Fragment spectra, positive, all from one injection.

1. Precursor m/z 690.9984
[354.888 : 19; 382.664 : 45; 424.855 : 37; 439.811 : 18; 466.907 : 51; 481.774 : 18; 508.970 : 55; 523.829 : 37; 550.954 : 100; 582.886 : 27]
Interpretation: Reads as inorganic or metal-containing ion. Confidence 0.65. RT 43.4 min.

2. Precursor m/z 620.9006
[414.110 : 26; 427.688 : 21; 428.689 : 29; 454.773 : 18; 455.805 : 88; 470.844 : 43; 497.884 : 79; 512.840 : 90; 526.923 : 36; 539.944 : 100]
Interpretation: Reads as inorganic or metal-containing ion. Confidence 0.65. RT 43.5 min.

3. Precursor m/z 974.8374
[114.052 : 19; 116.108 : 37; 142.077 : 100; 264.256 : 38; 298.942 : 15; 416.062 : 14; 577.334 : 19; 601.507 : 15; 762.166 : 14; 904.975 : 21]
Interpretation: Best ion formula, uncertain: C60H112NO8+. RT 43.5 min.

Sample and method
Species: Homo sapiens
Mass spectrometer: Orbitrap Eclipse
Method: MS/MS in quadrupole linear ion trap
Material: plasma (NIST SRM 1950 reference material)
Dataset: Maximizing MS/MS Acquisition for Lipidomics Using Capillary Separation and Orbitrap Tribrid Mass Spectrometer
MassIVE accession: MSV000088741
